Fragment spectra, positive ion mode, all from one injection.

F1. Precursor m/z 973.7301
630.616   100 <C42H80NO2+>, 264.268   44 <C18H34N+>
631.617   32, 510.392   25 <C33H52NO3+>
955.730   22, 508.373   17 <C30H52O6+•>
954.712   15 <C53H98N2O12+•>, 612.598   15
282.284   14, 632.624   11
648.629   11 <C42H82NO3+>, 613.602   9 <C41H77N2O+>
511.409   7 <C29H55N2O5+>, 265.271   6
283.277   6, 792.663   6
600.600   6, 793.669   6 <C52H89O5+>
605.535   5 <C35H73O7+>, 956.739   5
217.090   5, 770.372   5
ID: Likely the lipid Hex2Cer 41:3;O2 (C53H97NO13, [M+NH4]+). It comes off at 7.7 min.

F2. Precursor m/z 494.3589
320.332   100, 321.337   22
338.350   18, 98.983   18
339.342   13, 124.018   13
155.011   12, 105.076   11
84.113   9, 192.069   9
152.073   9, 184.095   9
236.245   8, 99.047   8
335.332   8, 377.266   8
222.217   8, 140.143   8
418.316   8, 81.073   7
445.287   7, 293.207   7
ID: Best ion formula, uncertain: C25H53NO6P+. It comes off at 7.7 min.

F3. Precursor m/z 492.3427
320.330   100 <C22H42N+>, 338.340   31 <C22H44NO+>
321.334   23, 155.010   9 <C3H8O5P+>
339.343   6, 492.343   5 <precursor>
418.308   4, 322.337   3
474.334   3, 95.085   2
142.024   2, 419.309   2
98.983   2, 84.081   2
156.012   1, 236.238   1
105.070   1
ID: Likely the lipid LPE O-20:2 (C25H50NO6P, [M+H]+). It comes off at 7.7 min.

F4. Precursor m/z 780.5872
184.073   100, 389.303   35 <C25H41O3+>
361.270   13, 339.288   12 <C21H39O3+>
390.305   11, 337.272   10 <C21H37O3+>
387.289   9 <C25H39O3+>, 446.341   8 <C24H49NO4P+>
307.298   8 <C21H39O+>, 492.339   8
185.076   7, 639.582   7 <C40H80O3P+>
780.593   6 <precursor>, 392.294   6 <C27H38NO+>
723.498   6, 640.568   5
641.593   5, 104.110   4
420.321   4 <C22H47NO4P+>, 599.495   4
391.311   4, 308.295   4
ID: Best ion formula, uncertain: C45H83NO7P+. It comes off at 7.7 min.

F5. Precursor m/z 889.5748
627.536   100, 629.548   87 <C41H73O4+>
341.304   49 <C21H41O3+>, 630.555   38 <C41H74O4+•>
628.533   24, 631.565   23 <C41H75O4+>
184.072   14, 283.015   14 <C15H8O4P+>
262.050   11, 626.520   10
632.562   10, 629.630   9
559.388   8, 267.278   7
249.195   7, 536.405   7
488.232   7, 607.549   7
283.087   6, 284.021   6
558.379   6, 499.321   6
ID: Best ion formula, uncertain: C47H86O13P+. It comes off at 7.7 min.

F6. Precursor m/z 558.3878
499.315   100 <C25H49NaO6P+>, 500.318   29
146.980   11, 558.395   7 <precursor>
86.097   6 <C5H12N+>, 501.319   5
104.110   5, 397.320   5
385.169   4, 490.365   4 <C26H53NO5P+>
253.101   4, 198.960   4
497.296   4, 498.271   4
478.814   4, 165.000   4
224.092   3, 253.193   3
137.094   3, 455.281   3
369.229   3, 350.162   3
ID: Ion C28H58NNaO6P+, likely [M+Na]+ of C28H58NO6P; structure open. Class: Glycerophospholipids. It comes off at 7.8 min.

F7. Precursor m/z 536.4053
184.072   100, 104.107   76 <C5H14NO+>
536.404   25 <precursor>, 125.000   24 <C2H6O4P+>
534.387   15, 86.097   12 <C5H12N+>
240.098   11 <C8H19NO5P+>, 181.026   9 <C5H10O5P+>
105.110   8, 185.075   3
518.392   3, 95.088   2
151.012   2, 241.102   1
97.100   1, 299.061   1
167.068   1, 457.341   1
157.125   1, 264.264   1
98.982   1, 184.149   1
ID: Tentatively the lipid LPC O-20:1 (C28H58NO6P, [M+H]+). It comes off at 7.8 min.

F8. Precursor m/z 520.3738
346.347   100 <C24H44N+>, 184.073   60
347.346   50, 155.010   16 <C3H8O5P+>
364.360   13, 365.361   12
107.086   12 <C8H11+>, 181.025   10 <C5H10O5P+>
209.076   9, 309.083   8
445.325   8, 98.983   8 <H4O4P+>
500.342   7, 518.361   7
339.292   7, 139.115   7
121.102   7, 262.245   7
290.155   6, 99.095   6
164.139   6, 208.203   6
ID: Best ion formula, uncertain: C27H55NO6P+. It comes off at 7.9 min.

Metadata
Species: Homo sapiens
Mass spectrometer: maXis
Material: sputum
Extract: ethyl acetate and methanol
Method: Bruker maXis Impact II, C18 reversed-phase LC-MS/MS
Clinical group: cystic fibrosis
Project: Longitudinal CF Sputum Samples
